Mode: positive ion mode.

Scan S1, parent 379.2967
[361.285, 100%] = C22H37N2O2+ (loss of H2O) / [72.081, 54%] = C4H10N+ / [344.258, 50%] = C22H34NO2+ (loss of H2O + NH3) / [362.288, 27%] / [379.296, 26%] = precursor / [164.071, 22%] = C9H10NO2+ / [81.070, 21%] = C6H9+ / [273.185, 19%] / [245.190, 15%] = C17H25O+ / [67.055, 15%] = C5H7+ / [147.081, 13%] = C10H11O+ / [151.076, 12%] = C9H11O2+ / [163.075, 11%] = C10H11O2+ / [95.086, 11%] = C7H11+ / [290.212, 11%] = C18H28NO2+ (loss of C4H11NO) / [227.179, 11%] / [345.261, 10%] / [207.092, 9%]
Annotation: C22H39N2O3+; most likely C22H38N2O3 as [M+H]+. No structure assigned. RT 3.9 min.

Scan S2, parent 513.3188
[513.320, 100%] = precursor / [59.050, 36%] = C3H7O+ / [117.091, 19%] = C6H13O2+ / [327.193, 19%] = C19H28NaO3+ / [95.086, 14%] = C7H11+ / [91.889, 11%] / [73.065, 8%] = C4H9O+ / [328.196, 6%] / [332.307, 6%] = C23H40O+• / [93.070, 6%] = C7H9+ / [109.101, 6%] = C8H13+ / [135.081, 6%] = C9H11O+ / [105.070, 6%] = C8H9+ / [378.829, 6%] / [123.117, 6%] = C9H15+ / [506.337, 5%] / [216.218, 5%] / [145.101, 5%] = C11H13+
Annotation: Best ion formula, uncertain: C29H46NaO6+. RT 4.5 min.

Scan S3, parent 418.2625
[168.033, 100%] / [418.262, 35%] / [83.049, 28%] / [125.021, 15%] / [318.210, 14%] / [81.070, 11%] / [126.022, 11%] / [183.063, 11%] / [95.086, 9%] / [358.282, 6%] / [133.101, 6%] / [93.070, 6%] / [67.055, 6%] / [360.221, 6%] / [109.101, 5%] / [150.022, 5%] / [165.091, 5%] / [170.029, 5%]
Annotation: By mass alone: 165.091 C10H13O2+, 133.101 C10H13+, 109.101 C8H13+, 95.086 C7H11+, 93.070 C7H9+, 83.049 C5H7O+, 81.070 C6H9+, 67.055 C5H7+. Candidate ion formulas, none certain: C21H40NO5S+, score 0.45. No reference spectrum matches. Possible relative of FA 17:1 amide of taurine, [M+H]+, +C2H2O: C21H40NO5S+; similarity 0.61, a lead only. RT 4.6 min.

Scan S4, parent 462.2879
[168.033, 100%] = C4H10NO4S+ / [83.049, 55%] = C5H7O+ / [444.278, 38%] = C23H42NO5S+ (loss of H2O) / [167.056, 26%] / [195.139, 25%] = C12H19O2+ / [445.281, 24%] / [126.022, 22%] = C2H8NO3S+ / [235.169, 18%] = C15H23O2+ / [121.101, 12%] = C9H13+ / [95.085, 11%] = C7H11+ / [81.070, 11%] = C6H9+ / [166.053, 11%] = C5H12NO3S+ / [344.226, 11%] = C18H34NO3S+ / [138.022, 11%] = C3H8NO3S+ / [81.034, 10%] = C5H5O+ / [386.236, 9%] = C20H36NO4S+ (loss of C3H8O2) / [69.070, 8%] = C5H9+ / [67.055, 8%] = C5H7+
Annotation: Best ion formula, uncertain: C23H44NO6S+. RT 4.4 min.

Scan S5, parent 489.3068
[153.041, 100%] = C5H5N4O2+ / [85.029, 18%] = C4H5O2+ / [81.070, 16%] = C6H9+ / [67.055, 14%] = C5H7+ / [95.086, 12%] = C7H11+ / [113.060, 12%] = C6H9O2+ / [121.101, 10%] = C9H13+ / [93.070, 8%] = C7H9+ / [401.267, 8%] / [152.057, 7%] / [107.086, 7%] = C8H11+ / [154.025, 6%] = C5H4N3O3+ / [147.117, 6%] = C11H15+ / [79.054, 6%] = C6H7+ / [109.101, 6%] = C8H13+ / [154.044, 5%] / [133.102, 5%] = C10H13+ / [83.086, 5%] = C6H11+
Annotation: Best ion formula, uncertain: C26H41N4O5+. RT 4.7 min.

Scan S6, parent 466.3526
[395.295, 100%] = C27H39O2+ (loss of H9NO3) / [308.259, 62%] = C19H34NO2+ / [190.015, 46%] / [413.305, 40%] = C27H41O3+ (loss of 2 H2O + NH3) / [350.305, 36%] = C22H40NO2+ / [377.284, 35%] = C27H37O+ (loss of H11NO4) / [396.298, 32%] / [313.216, 29%] / [366.207, 27%] / [287.201, 25%] / [145.101, 25%] = C11H13+ / [431.315, 19%] = C27H43O4+ (loss of H2O + NH3) / [169.101, 18%] = C13H13+ / [143.086, 18%] = C11H11+ / [414.309, 18%] / [148.004, 17%] / [251.179, 16%] = C19H23+ / [81.070, 15%] = C6H9+
Annotation: Best ion formula, uncertain: C27H48NO5+. Class: Steroids and steroid derivatives. RT 4.8 min.

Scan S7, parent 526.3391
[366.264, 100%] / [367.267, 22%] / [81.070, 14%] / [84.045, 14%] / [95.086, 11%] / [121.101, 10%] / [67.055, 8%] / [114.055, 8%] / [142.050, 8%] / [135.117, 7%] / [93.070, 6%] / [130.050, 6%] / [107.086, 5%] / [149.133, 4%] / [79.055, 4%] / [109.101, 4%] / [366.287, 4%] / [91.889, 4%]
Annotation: By mass alone: 142.050 C6H8NO3+, 135.117 C10H15+, 130.050 C5H8NO3+, 121.101 C9H13+, 114.055 C5H8NO2+, 107.086 C8H11+, 95.086 C7H11+, 93.070 C7H9+, 84.045 C4H6NO+, 81.070 C6H9+, 67.055 C5H7+. Candidate ion formulas, none certain: C28H48NO8+, score 0.09. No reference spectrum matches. RT 4.7 min.

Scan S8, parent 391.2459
[149.024, 100%] = C8H5O3+ / [391.246, 28%] = precursor / [71.086, 15%] = C5H11+ / [57.070, 11%] = C4H9+ / [167.034, 9%] = C8H7O4+ / [150.027, 8%] / [331.224, 7%] = C19H32NaO3+ (loss of C2H4O2) / [355.263, 3%] / [356.295, 2%] / [121.101, 1%] / [81.070, 1%] / [147.117, 1%] / [135.117, 1%]
Annotation: C21H36NaO5+; most likely C21H36O5 as [M+Na]+. No structure assigned. This scan alone may not settle the call. RT 4.2 min.
Candidates for C21H36O5 [M+Na]+, with the chance of each: 1,2r-diacetoxy-4r-hydroxy-n-heptadeca-16-yne, C#CCCCCCCCCCCCC(O)CC(COC(C)=O)OC(C)=O: 0.08 | [(2R,4R)-2-acetyloxy-1-hydroxyheptadec-16-yn-4-yl] acetate, C#CCCCCCCCCCCCC(CC(CO)OC(C)=O)OC(C)=O: 0.08 | 1,4r-diacetoxy-2r-hydroxy-n-heptadec-16-yne, C#CCCCCCCCCCCCC(CC(O)COC(C)=O)OC(C)=O: 0.03 | not listed: 0.81

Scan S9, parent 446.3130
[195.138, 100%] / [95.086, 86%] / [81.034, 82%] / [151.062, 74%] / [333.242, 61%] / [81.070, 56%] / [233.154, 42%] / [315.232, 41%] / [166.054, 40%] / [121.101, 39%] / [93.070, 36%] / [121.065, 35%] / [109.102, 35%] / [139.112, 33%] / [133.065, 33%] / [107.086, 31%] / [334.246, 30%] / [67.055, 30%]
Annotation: By mass alone: 151.062 C6H7N4O+, 139.112 C9H15O+, 121.101 C9H13+, 121.065 C8H9O+, 109.102 C8H13+, 107.086 C8H11+, 95.086 C7H11+, 93.070 C7H9+, 81.070 C6H9+, 81.034 C5H5O+, 67.055 C5H7+. Candidate ion formulas, none certain: C24H40N5O3+, score 0.45. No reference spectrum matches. RT 4.7 min.

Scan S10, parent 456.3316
[119.086, 100%] = C9H11+ / [81.034, 48%] = C5H5O+ / [107.086, 28%] = C8H11+ / [135.117, 25%] = C10H15+ / [121.101, 25%] = C9H13+ / [81.070, 24%] = C6H9+ / [95.086, 22%] = C7H11+ / [67.055, 21%] = C5H7+ / [131.086, 20%] = C10H11+ / [147.117, 19%] = C11H15+ / [135.081, 19%] = C9H11O+ / [193.123, 19%] = C12H17O2+ / [317.248, 18%] / [95.049, 18%] = C6H7O+ / [121.065, 18%] = C8H9O+ / [149.133, 17%] = C11H17+ / [133.102, 16%] = C10H13+ / [91.054, 15%] = C7H7+
Annotation: C25H46NO6+; most likely C25H42O6 as [M+NH4]+. No structure assigned. RT 4.8 min.

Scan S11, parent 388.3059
[126.022, 100%] / [195.138, 99%] = C12H19O2+ / [329.209, 53%] / [81.070, 52%] = C6H9+ / [81.034, 48%] = C5H5O+ / [67.055, 40%] = C5H7+ / [109.101, 33%] = C8H13+ / [95.086, 29%] = C7H11+ / [93.070, 28%] = C7H9+ / [121.065, 24%] = C8H9O+ / [133.101, 23%] = C10H13+ / [135.117, 22%] = C10H15+ / [317.248, 21%] = C21H33O2+ (loss of H9NO3) / [107.086, 21%] = C8H11+ / [121.102, 21%] = C9H13+ / [235.169, 20%] / [91.054, 19%] = C7H7+ / [69.070, 16%] = C5H9+
Annotation: C21H42NO5+; most likely C21H38O5 as [M+NH4]+. No structure assigned. Class: Fatty Acyls. RT 4.6 min.

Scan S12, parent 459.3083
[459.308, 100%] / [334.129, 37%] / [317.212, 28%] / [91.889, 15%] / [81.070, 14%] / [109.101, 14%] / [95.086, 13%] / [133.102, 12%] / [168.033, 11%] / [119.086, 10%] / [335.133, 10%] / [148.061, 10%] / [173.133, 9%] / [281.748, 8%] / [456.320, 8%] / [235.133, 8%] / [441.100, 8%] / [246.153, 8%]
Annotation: The ion is C26H44NaO5+. This ion alone may not settle the call. RT 3.9 min.

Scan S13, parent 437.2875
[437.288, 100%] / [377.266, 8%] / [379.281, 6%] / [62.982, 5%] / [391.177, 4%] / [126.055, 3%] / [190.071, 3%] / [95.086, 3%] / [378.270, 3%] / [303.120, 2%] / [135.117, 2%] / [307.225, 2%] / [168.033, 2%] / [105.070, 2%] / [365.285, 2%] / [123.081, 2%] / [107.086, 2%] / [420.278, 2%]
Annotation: Neutral losses: C2H4O2 to 377.266. By mass alone: 135.117 C10H15+, 126.055 C6H8NO2+, 123.081 C8H11O+, 107.086 C8H11+, 105.070 C8H9+, 95.086 C7H11+. No confident formula. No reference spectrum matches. RT 4.8 min.

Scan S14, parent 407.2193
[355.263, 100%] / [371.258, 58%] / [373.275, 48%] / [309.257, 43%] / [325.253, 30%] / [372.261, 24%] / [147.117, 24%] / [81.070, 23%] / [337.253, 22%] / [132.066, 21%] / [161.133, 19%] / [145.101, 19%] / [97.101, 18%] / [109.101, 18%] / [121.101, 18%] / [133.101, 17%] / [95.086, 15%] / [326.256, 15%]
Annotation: Best ion formula, uncertain: C24H32NaO4+. This ion alone may not settle the call. Much of the strong signal is not assigned to this ion. RT 4.8 min.

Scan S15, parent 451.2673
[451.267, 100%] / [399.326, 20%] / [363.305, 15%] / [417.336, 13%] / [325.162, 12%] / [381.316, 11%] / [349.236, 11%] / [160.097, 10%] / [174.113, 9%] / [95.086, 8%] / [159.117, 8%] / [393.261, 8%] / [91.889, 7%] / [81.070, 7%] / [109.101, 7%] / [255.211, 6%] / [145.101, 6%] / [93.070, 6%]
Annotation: Best ion formula, uncertain: C23H40NaO7+. This ion alone may not settle the call. RT 4.7 min.

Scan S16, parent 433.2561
[433.256, 100%] = precursor / [331.224, 21%] = C19H32NaO3+ / [373.235, 12%] = C21H34NaO4+ (loss of C2H4O2) / [333.240, 9%] = C19H34NaO3+ / [119.086, 6%] = C9H11+ / [375.251, 6%] = C21H36NaO4+ (loss of C2H2O2) / [332.228, 4%] / [81.070, 4%] = C6H9+ / [95.086, 4%] = C7H11+ / [357.241, 3%] = C21H34NaO3+ (loss of C2H4O3) / [374.239, 3%] / [125.021, 3%] = C4H6NaO3+ / [141.066, 2%] / [67.055, 2%] = C5H7+ / [107.086, 2%] = C8H11+ / [121.101, 2%] = C9H13+ / [133.102, 2%] = C10H13+ / [109.101, 2%] = C8H13+
Annotation: C23H38NaO6+; most likely C23H38O6 as [M+Na]+. No structure assigned. RT 4.7 min.

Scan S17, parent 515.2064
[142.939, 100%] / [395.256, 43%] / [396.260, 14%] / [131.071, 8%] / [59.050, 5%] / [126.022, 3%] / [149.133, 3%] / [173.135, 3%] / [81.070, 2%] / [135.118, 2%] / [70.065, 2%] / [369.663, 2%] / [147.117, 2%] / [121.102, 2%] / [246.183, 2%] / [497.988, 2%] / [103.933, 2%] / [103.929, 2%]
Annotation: By mass alone: 131.071 C6H11O3+, 59.050 C3H7O+. No confident formula. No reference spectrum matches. RT 4.1 min.

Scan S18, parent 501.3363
[126.022, 100%] = C2H8NO3S+ / [466.299, 57%] = C26H44NO4S+ (loss of H2O + NH3) / [323.273, 36%] = C24H35+ / [341.284, 18%] = C24H37O+ / [208.065, 18%] = C7H14NO4S+ / [81.070, 13%] = C6H9+ / [135.117, 13%] = C10H15+ / [107.086, 13%] = C8H11+ / [149.133, 12%] = C11H17+ / [91.888, 12%] / [147.117, 12%] = C11H15+ / [467.304, 12%] / [95.086, 11%] = C7H11+ / [121.102, 11%] = C9H13+ / [142.939, 10%] / [163.112, 10%] = C11H15O+ / [191.108, 9%] = C12H15O2+ / [85.065, 8%] = C5H9O+
Annotation: [M+NH4]+ of C26H45NO5S; probably Taurolithocholic acid, CC(CCC(=O)NCCS(=O)(=O)O)C1CCC2C3CCC4CC(O)CCC4(C)C3CCC12C or a near isomer. RT 4.6 min.
Candidates for C26H45NO5S [M+NH4]+, with the chance of each: Taurolithocholic acid, CC(CCC(=O)NCCS(=O)(=O)O)C1CCC2C3CCC4CC(O)CCC4(C)C3CCC12C: 0.40 | CC(CCC(=O)NCCS(=O)(=O)O)C1CCC2C3CCC4CC(O)CCC4(C)C3CC(C)C12: 0.03 | not listed: 0.57

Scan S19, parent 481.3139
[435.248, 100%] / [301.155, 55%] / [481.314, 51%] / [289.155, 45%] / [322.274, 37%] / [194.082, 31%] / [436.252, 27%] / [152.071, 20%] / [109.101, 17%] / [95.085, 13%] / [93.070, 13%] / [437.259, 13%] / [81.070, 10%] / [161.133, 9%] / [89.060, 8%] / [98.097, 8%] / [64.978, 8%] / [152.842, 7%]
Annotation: By mass alone: 161.133 C12H17+, 152.071 C8H10NO2+, 109.101 C8H13+, 95.085 C7H11+, 93.070 C7H9+, 89.060 C4H9O2+, 81.070 C6H9+. No confident formula. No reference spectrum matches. RT 4.7 min.

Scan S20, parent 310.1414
[310.142, 100%] = precursor / [209.118, 21%] = C12H17O3+ / [237.112, 13%] = C14H16NNaO+• / [81.070, 7%] = C6H9+ / [95.086, 7%] = C7H11+ / [109.101, 5%] = C8H13+ / [93.070, 5%] = C7H9+ / [254.248, 5%] / [83.049, 4%] = C5H7O+ / [121.101, 4%] = C9H13+ / [69.070, 4%] = C5H9+ / [60.045, 4%] = C2H6NO+ / [293.211, 3%] / [135.117, 3%] = C10H15+ / [123.081, 3%] = C8H11O+ / [119.086, 3%] = C9H11+ / [91.888, 3%] / [151.112, 3%] = C10H15O+
Annotation: Tentatively Piperanine, O=C(C=CCCc1ccc2c(c1)OCO2)N1CCCCC1 or a related isomer (C17H21NO3, [M+Na]+). Class: Benzodioxoles. This ion alone may not settle the call. RT 4.6 min.

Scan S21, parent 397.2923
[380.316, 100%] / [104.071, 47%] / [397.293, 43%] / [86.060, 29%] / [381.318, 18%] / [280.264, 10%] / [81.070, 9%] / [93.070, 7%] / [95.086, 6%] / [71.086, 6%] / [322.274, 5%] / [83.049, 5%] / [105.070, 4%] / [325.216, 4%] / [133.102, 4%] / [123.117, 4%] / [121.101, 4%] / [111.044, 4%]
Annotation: By mass alone: 104.071 C4H10NO2+, 95.086 C7H11+, 93.070 C7H9+, 86.060 C4H8NO+, 81.070 C6H9+, 71.086 C5H11+. No confident formula. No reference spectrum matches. RT 4.3 min.

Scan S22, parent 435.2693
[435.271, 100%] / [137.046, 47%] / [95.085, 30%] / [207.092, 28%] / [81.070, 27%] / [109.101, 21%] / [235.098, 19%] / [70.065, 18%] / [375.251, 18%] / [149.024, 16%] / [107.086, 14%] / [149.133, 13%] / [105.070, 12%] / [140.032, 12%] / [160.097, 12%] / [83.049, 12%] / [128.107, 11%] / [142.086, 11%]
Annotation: By mass alone: 160.097 C7H14NO3+, 149.133 C11H17+, 142.086 C7H12NO2+, 137.046 C5H5N4O+, 128.107 C7H14NO+, 109.101 C8H13+, 107.086 C8H11+, 105.070 C8H9+, 95.085 C7H11+, 83.049 C5H7O+, 81.070 C6H9+, 70.065 C4H8N+. Often a marker: 70.065 (proline immonium); isomers are possible. No confident formula. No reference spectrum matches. RT 4.4 min.

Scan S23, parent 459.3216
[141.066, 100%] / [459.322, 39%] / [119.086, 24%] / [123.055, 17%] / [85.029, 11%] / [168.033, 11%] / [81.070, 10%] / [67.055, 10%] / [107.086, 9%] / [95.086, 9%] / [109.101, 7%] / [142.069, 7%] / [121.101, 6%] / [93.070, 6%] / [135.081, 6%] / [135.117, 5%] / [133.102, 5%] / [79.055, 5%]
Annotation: Candidate ion formulas, none certain: C27H43N2O4+, score 0.75. The first would be C27H42N2O4 as [M+H]+. Assuming C27H43N2O4+: peaks explained: 141.066 C6H9N2O2+, 135.117 C10H15+, 135.081 C9H11O+, 133.102 C10H13+, 123.055 C6H7N2O+, 121.101 C9H13+, 119.086 C9H11+, 109.101 C8H13+, 107.086 C8H11+, 95.086 C7H11+, 93.070 C7H9+, 85.029 C4H5O2+, 81.070 C6H9+, 79.055 C6H7+, 67.055 C5H7+. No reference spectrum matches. RT 4.7 min.

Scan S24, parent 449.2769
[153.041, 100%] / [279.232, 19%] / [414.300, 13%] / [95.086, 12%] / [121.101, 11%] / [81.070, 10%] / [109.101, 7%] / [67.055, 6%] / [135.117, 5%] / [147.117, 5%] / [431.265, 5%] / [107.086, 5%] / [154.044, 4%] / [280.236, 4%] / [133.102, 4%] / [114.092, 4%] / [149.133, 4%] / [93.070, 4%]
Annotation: By mass alone: 147.117 C11H15+, 135.117 C10H15+, 121.101 C9H13+, 109.101 C8H13+, 95.086 C7H11+, 81.070 C6H9+, 67.055 C5H7+. Candidate ion formulas, none certain: C23H37N4O5+, score 0.16. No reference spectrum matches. RT 4.5 min.

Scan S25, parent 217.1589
[217.159, 100%] = precursor / [80.948, 78%] / [105.070, 70%] = C8H9+ / [119.086, 64%] = C9H11+ (loss of C6H10O) / [129.070, 55%] = C10H9+ (loss of C5H12O) / [131.086, 48%] = C10H11+ (loss of C5H10O) / [79.054, 44%] = C6H7+ / [157.101, 42%] = C12H13+ (loss of C3H8O) / [67.055, 42%] = C5H7+ / [91.054, 42%] = C7H7+ / [81.070, 39%] = C6H9+ / [93.070, 39%] = C7H9+ / [199.149, 36%] = C15H19+ (loss of H2O) / [171.117, 36%] = C13H15+ (loss of C2H6O) / [95.086, 35%] = C7H11+ / [107.049, 32%] = C7H7O+ / [117.070, 29%] = C9H9+ / [107.086, 26%] = C8H11+
Annotation: The ion is C15H21O+. RT 4.5 min.
